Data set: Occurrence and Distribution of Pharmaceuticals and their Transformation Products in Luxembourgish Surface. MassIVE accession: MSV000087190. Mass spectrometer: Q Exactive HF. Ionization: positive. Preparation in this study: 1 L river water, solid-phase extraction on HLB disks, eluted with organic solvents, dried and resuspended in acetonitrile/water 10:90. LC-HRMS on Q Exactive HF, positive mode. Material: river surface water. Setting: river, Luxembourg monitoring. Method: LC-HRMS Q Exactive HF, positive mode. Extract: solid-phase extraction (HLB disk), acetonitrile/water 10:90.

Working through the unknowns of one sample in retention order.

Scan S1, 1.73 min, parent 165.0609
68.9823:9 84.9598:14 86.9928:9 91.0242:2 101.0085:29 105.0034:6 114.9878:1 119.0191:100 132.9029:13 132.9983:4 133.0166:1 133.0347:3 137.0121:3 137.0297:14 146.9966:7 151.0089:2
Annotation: Reads as magnesium adduct ion (MgC4H13O5+). This scan alone may not settle the call.

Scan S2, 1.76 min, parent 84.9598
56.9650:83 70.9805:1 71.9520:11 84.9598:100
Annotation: Reads as inorganic or metal-containing ion. This scan alone may not settle the call.

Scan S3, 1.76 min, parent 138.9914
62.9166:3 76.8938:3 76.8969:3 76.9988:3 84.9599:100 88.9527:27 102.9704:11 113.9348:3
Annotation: Reads as inorganic or metal-containing ion.

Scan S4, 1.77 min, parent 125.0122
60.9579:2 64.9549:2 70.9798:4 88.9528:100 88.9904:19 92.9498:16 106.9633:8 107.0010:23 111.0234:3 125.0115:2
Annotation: Precursor loses H2O to 107.0010, 2 H2O to 88.9904. No formula scored well. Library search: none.

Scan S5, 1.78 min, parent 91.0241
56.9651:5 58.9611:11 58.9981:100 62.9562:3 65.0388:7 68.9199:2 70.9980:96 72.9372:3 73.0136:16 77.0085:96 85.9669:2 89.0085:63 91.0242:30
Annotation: Precursor loses H2O to 73.0136, CH4O to 58.9981. No formula scored well. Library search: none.

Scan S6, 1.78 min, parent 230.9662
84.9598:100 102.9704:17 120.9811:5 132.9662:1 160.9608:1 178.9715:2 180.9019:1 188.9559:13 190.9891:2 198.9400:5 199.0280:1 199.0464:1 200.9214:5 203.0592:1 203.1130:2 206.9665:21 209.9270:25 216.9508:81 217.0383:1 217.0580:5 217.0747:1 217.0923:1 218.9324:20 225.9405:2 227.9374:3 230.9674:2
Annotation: Reads as inorganic or metal-containing ion.

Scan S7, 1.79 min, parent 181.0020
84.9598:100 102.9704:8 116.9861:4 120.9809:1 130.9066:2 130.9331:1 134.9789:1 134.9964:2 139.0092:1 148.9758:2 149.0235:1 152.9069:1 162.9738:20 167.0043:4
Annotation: Reads as inorganic or metal-containing ion.

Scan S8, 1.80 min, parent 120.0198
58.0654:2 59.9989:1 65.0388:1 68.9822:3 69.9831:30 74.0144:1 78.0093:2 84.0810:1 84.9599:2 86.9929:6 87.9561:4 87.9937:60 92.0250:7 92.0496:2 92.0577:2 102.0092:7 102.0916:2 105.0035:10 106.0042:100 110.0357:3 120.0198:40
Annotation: Best ion formula, uncertain: C5H2N3O+. May be an in-source fragment.
Peaks:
- 120.0198 C5H2N3O+ precursor
- 106.0042 C4N3O+ loss of CH2
- 92.0250 C4H2N3+ loss of CO
